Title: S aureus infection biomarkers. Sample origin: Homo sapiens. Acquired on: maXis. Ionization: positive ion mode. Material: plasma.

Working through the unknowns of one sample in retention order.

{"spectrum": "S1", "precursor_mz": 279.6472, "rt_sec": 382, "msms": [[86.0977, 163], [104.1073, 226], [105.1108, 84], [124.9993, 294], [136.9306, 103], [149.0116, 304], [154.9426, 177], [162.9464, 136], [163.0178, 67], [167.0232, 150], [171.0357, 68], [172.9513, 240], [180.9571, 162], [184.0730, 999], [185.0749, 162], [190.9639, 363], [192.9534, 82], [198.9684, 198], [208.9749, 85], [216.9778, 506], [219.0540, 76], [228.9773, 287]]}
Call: Unknown.

{"spectrum": "S2", "precursor_mz": 568.3379, "rt_sec": 382, "msms": [[86.0974, 27], [104.1068, 150, "C5H14NO+"], [124.9992, 30], [146.9804, 31], [184.0725, 999, "C5H15NO4P+"], [185.0756, 29], [186.0765, 12], [258.1073, 19], [361.2784, 13], [385.2737, 12], [483.2443, 10], [507.2481, 105], [508.2508, 38], [509.2596, 19], [550.3276, 17], [568.3359, 67, "C30H51NO7P+ precursor"]]}
Call: Probably LPC 22:6, C30H50NO7P, as [M+H]+. Estimated probability 0.85.

{"spectrum": "S3", "precursor_mz": 520.3394, "rt_sec": 387, "msms": [[86.0952, 35], [104.1062, 153, "C5H14NO+"], [109.1014, 14], [125.0002, 41, "C2H6O4P+"], [146.9812, 158], [184.0726, 999, "C5H15NO4P+"], [185.0754, 43], [199.0370, 10], [257.2460, 12], [258.1088, 19], [313.2732, 207, "C19H37O3+"], [314.2766, 41], [337.2714, 24], [459.2477, 60], [460.2498, 25], [502.3242, 15], [518.3245, 21], [520.3403, 59, "C26H51NO7P+ precursor"]]}
Call: A weak lead: LPC 18:2, C26H50NO7P, [M+H]+. Estimated probability 0.54.

{"spectrum": "S4", "precursor_mz": 546.3547, "rt_sec": 401, "msms": [[86.0984, 19], [104.0844, 12], [104.1063, 159, "C5H14NO+"], [105.1135, 11], [124.9988, 31], [146.9787, 38], [181.0268, 12], [184.0283, 10], [184.0729, 999], [185.0767, 87], [258.1134, 18], [339.2908, 25], [485.2622, 133], [486.2693, 36], [487.2578, 11], [528.3517, 23], [529.3434, 15], [544.3544, 21], [546.3588, 64]]}
Call: Probably LPC 20:3, C28H52NO7P, as [M+H]+. Estimated probability 0.72.

{"spectrum": "S5", "precursor_mz": 546.3585, "rt_sec": 402, "msms": [[86.0962, 31], [104.1066, 317, "C5H14NO+"], [105.1101, 34], [124.9987, 54, "C2H6O4P+"], [146.9817, 166], [163.0191, 11], [164.9899, 11], [184.0734, 999], [185.0773, 67], [186.0753, 16], [258.1124, 30], [339.2890, 116, "C21H39O3+"], [340.2905, 42], [441.2440, 27], [485.2665, 658], [486.2690, 190], [487.2671, 29], [504.3453, 11], [528.3499, 22], [544.3415, 43], [546.3571, 47, "C28H53NO7P+ precursor"]]}
Call: Probably LPC 20:3, C28H52NO7P, as [M+H]+. Estimated probability 0.82.

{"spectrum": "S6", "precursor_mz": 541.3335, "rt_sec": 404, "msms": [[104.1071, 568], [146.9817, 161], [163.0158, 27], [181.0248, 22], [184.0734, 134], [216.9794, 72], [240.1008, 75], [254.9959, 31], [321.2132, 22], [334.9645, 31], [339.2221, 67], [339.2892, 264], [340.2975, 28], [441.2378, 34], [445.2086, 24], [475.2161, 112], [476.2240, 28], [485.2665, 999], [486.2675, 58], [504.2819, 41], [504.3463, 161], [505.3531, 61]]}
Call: Neutral losses: C4H8 to 485.2665. By mass alone: 104.1071 C5H14NO+. Possible markers: 104.1071 (choline).

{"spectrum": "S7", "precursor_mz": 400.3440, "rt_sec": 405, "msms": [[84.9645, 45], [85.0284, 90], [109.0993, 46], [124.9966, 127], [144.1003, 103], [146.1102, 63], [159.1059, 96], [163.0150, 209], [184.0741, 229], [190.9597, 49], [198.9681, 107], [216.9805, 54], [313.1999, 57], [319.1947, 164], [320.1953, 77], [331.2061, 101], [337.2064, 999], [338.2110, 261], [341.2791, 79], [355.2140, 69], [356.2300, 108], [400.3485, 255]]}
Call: Ion formula probably C23H46NO4+. A better scan would help confirm this. Much of the strong signal is not assigned to this ion.

{"spectrum": "S8", "precursor_mz": 544.3390, "rt_sec": 408, "msms": [[86.0965, 38], [89.0598, 34], [95.0889, 25], [104.0785, 28], [104.1071, 437, "C5H14NO+"], [105.1055, 47], [124.9940, 26], [129.0878, 34], [146.9815, 284], [184.0753, 999, "C12H10NO+"], [185.0806, 34], [337.2030, 71], [339.2194, 47], [339.2930, 139], [340.3005, 83, "C24H38N+"], [361.2839, 24], [483.2633, 39], [485.2721, 749], [486.2242, 45], [486.2728, 159], [487.2820, 27], [544.3327, 55, "C28H51NO7P+ precursor"]]}
Call: A weak lead: LPC 20:4, C28H50NO7P, [M+H]+. A better scan would help confirm this. Estimated probability 0.67.

{"spectrum": "S9", "precursor_mz": 780.5538, "rt_sec": 415, "msms": [[86.0971, 39], [133.0847, 40], [146.9822, 653, "C4H4O4P+"], [147.0980, 27], [164.9955, 33], [184.0732, 999], [185.0758, 48], [239.2408, 30], [263.2356, 30], [465.2419, 45], [478.3362, 37], [502.3335, 46], [575.5054, 210, "C37H67O4+"], [576.5128, 70], [577.5185, 29], [597.4869, 386], [598.4872, 182, "C35H69NO4P+ loss of C9H10O4"], [599.4983, 74, "C39H67O4+ loss of C5H12NO4P"], [721.4838, 281], [722.4857, 113], [723.4892, 79], [780.5566, 215, "C44H79NO8P+ precursor"]]}
Call: A weak lead: PC 36:5, C44H78NO8P, [M+H]+. Estimated probability 0.58.

{"spectrum": "S10", "precursor_mz": 546.3535, "rt_sec": 427, "msms": [[86.0961, 87, "C5H12N+"], [95.0885, 43], [104.1014, 77], [111.1171, 48, "C8H15+"], [125.0022, 49], [146.9838, 999, "C4H4O4P+"], [164.9906, 83, "C2H7NaO5P+"], [184.0748, 681, "C12H10NO+"], [185.0787, 82], [216.9840, 85], [258.1097, 42], [264.2611, 44], [285.2868, 73], [337.2116, 71, "C16H34O5P+"], [341.2362, 61], [341.3081, 942], [342.3122, 208], [478.3380, 80], [487.2838, 615], [488.2874, 129], [489.3031, 61], [546.3595, 229]]}
Call: Probably LPC 18:0, C26H54NO7P, as [M+Na]+. Estimated probability 0.77.

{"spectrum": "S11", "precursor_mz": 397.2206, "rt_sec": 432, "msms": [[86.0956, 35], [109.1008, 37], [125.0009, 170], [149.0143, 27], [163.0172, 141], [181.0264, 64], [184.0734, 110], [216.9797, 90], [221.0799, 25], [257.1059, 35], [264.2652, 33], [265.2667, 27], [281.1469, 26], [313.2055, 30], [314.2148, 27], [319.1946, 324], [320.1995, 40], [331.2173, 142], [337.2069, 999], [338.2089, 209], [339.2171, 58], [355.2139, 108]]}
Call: Ion formula probably C21H33O7+. Much of the strong signal is not assigned to this ion.

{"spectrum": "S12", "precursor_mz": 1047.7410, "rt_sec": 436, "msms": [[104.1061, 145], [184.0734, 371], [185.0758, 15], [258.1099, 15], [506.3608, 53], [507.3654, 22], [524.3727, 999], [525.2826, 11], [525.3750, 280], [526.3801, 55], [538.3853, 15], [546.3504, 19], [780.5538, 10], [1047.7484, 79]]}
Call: Ion formula C52H109N2O14P2+; adduct and structure open. Much of the strong signal is not assigned to this ion.

{"spectrum": "S13", "precursor_mz": 780.5552, "rt_sec": 439, "msms": [[86.0960, 48, "C5H12N+"], [146.9819, 799, "C4H4O4P+"], [147.9872, 32], [164.9946, 25], [184.0733, 999], [185.0786, 54], [239.2396, 27], [263.2392, 23], [465.2402, 61, "C25H38O6P+"], [478.3365, 46], [502.3278, 49, "C26H49NO6P+"], [503.3373, 26], [575.5058, 293], [576.5028, 88, "C33H71NO4P+"], [577.5157, 42, "C37H69O4+"], [597.4869, 557], [598.4897, 256], [599.4957, 60], [721.4832, 357], [722.4847, 144], [723.4935, 57, "C41H72O8P+ loss of C3H7N"], [780.5546, 346, "C44H79NO8P+ precursor"]]}
Call: A weak lead: PC 36:5, C44H78NO8P, [M+H]+. Estimated probability 0.58.

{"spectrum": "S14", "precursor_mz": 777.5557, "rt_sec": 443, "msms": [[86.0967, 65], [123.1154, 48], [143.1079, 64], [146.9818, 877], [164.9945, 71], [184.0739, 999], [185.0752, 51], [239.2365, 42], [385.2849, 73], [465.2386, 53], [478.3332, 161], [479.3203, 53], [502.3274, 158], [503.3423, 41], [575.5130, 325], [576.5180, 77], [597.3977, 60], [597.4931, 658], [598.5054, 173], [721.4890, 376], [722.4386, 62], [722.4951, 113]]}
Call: Neutral losses: C4H8 to 721.4890, C6H12O6 to 597.4931. By mass alone: 86.0967 C5H12N+.

{"spectrum": "S15", "precursor_mz": 750.5482, "rt_sec": 444, "msms": [[89.0609, 73], [103.0782, 58], [133.1045, 56], [146.9789, 46], [184.0750, 999, "C12H10NO+"], [185.0757, 118], [187.1468, 60, "C14H19+"], [189.1468, 66, "C10H21O3+"], [191.1279, 63, "C9H19O4+"], [201.1648, 50], [203.1828, 107], [280.2651, 53], [361.2750, 260], [362.2786, 160], [364.2619, 64], [387.2935, 92], [390.2745, 101], [502.3350, 54], [570.5273, 78], [609.5319, 53, "C38H74O3P+ loss of C5H3NO4"], [692.4952, 54, "C40H71NO6P+ loss of C3H6O"], [694.5203, 47]]}
Call: Ion formula C43H77NO7P+; adduct and structure open. A better scan would help confirm this. Estimated probability 0.92.

{"spectrum": "S16", "precursor_mz": 780.5551, "rt_sec": 450, "msms": [[86.0967, 50, "C5H12N+"], [123.1174, 20], [146.9814, 999], [147.9855, 21], [164.9945, 42, "C4H6O5P+"], [184.0735, 712], [239.2375, 41, "C16H31O+"], [263.2373, 21], [441.2379, 27], [465.2432, 70], [478.3291, 23], [502.3333, 26], [575.5052, 373, "C37H67O4+"], [576.5093, 151], [577.5186, 35], [597.4885, 716, "C39H65O4+ loss of C5H14NO4P"], [598.4886, 301, "C35H69NO4P+ loss of C9H10O4"], [599.4973, 64], [721.4825, 484, "C41H70O8P+ loss of C3H9N"], [722.4854, 233], [723.4906, 49], [780.5543, 513, "C44H79NO8P+ precursor"]]}
Call: Ion formula probably C44H79NO8P+. Class: Glycerophospholipids. Estimated probability 0.58.

{"spectrum": "S17", "precursor_mz": 780.5547, "rt_sec": 452, "msms": [[86.0958, 31], [95.0847, 23], [123.1162, 20], [146.9816, 999, "C2H5NaO4P+"], [147.9846, 25], [164.9931, 41], [184.0734, 510], [239.2379, 43], [441.2423, 20], [465.2408, 46], [478.3297, 28], [502.3309, 32], [575.5061, 285], [576.5092, 121], [577.5161, 28], [597.4875, 652], [598.4898, 234], [599.4953, 58], [721.4810, 423], [722.4841, 201], [723.4913, 65, "C39H73NaO8P+ loss of C3H7N"], [780.5548, 448, "C42H80NNaO8P+ precursor"]]}
Call: Likely formula C42H80NO8P ([M+Na]+, ion C42H80NNaO8P+). Estimated probability 0.74.

{"spectrum": "S18", "precursor_mz": 510.3929, "rt_sec": 454, "msms": [[104.1074, 487, "C5H14NO+"], [124.9994, 204, "C2H6O4P+"], [137.0966, 58, "C9H13O+"], [184.0731, 999], [185.0764, 89], [222.0452, 47], [233.1873, 49, "C16H25O+"], [259.1790, 53], [294.2434, 76], [319.1943, 215], [331.2085, 180], [337.2054, 656], [338.2099, 71], [339.2390, 143], [340.2639, 46], [355.2095, 94], [363.2742, 48], [478.3293, 186], [479.2868, 53], [479.3300, 109], [492.3860, 49], [510.3965, 165]]}
Call: Likely formula C26H56NO6P ([M+H]+, ion C26H57NO6P+). Class: Glycerophospholipids. Estimated probability 0.96.

{"spectrum": "S19", "precursor_mz": 780.5551, "rt_sec": 473, "msms": [[86.0975, 48], [146.9812, 999], [147.9838, 27], [164.9918, 37], [184.0729, 520], [239.2370, 32], [263.2356, 22], [441.2388, 22], [465.2397, 65, "C25H38O6P+"], [466.2429, 16], [478.3325, 16], [575.5049, 382, "C37H67O4+"], [576.5086, 157], [577.5135, 32], [597.4875, 870], [598.4906, 330], [599.4955, 84], [600.5019, 16], [721.4808, 634, "C41H70O8P+ loss of C3H9N"], [722.4843, 300], [723.4871, 69], [780.5551, 795, "C44H79NO8P+ precursor"]]}
Call: Ion formula probably C44H79NO8P+. Estimated probability 0.58.

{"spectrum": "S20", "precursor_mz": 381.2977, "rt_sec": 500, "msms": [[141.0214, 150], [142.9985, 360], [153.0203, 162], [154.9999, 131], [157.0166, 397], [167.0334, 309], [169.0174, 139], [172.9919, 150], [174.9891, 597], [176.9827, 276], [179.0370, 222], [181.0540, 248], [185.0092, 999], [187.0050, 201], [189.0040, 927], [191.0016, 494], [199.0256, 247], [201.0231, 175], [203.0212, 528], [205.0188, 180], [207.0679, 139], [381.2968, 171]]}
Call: Ion formula probably C21H42NaO4+. This ion alone may not settle the call. Much of the strong signal is not assigned to this ion.

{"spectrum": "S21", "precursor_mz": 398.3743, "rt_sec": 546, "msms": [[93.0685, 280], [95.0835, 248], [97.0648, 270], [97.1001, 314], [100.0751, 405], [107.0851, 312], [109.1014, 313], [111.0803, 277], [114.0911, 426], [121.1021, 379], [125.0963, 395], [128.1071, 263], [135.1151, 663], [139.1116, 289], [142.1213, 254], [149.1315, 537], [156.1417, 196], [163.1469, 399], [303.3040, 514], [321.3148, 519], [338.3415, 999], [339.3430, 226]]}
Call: By mass alone: 149.1315 C11H17+, 125.0963 C8H13O+, 109.1014 C8H13+, 107.0851 C8H11+, 97.1001 C7H13+. Tentative formulas, best first: C23H48N3O2+ 0.19.

{"spectrum": "S22", "precursor_mz": 565.5686, "rt_sec": 555, "msms": [[129.0755, 23], [149.0539, 20], [161.1307, 20], [205.1537, 17], [281.2423, 34], [281.2956, 146, "C18H37N2+"], [282.2112, 21], [282.2798, 999, "C18H36NO+"], [283.2819, 181], [299.3038, 155, "C18H39N2O+"], [300.3056, 38], [309.3252, 149, "C20H41N2+"], [310.3112, 932, "C20H40NO+"], [311.3139, 107], [312.2947, 25], [327.2989, 17], [327.3372, 167, "C20H43N2O+"], [328.3408, 40], [565.5616, 16, "C36H73N2O2+ precursor"]]}
Call: [M+H]+ of C36H72N2O2; probably N-[2-(hexadecanoylamino)ethyl]octadecanamide, CCCCCCCCCCCCCCCCCC(=O)NCCNC(=O)CCCCCCCCCCCCCCC or a near isomer. Estimated probability 0.73.
Chance of each structure for C36H72N2O2 [M+H]+: N-[2-(hexadecanoylamino)ethyl]octadecanamide, CCCCCCCCCCCCCCCCCC(=O)NCCNC(=O)CCCCCCCCCCCCCCC 0.73 | something else 0.27
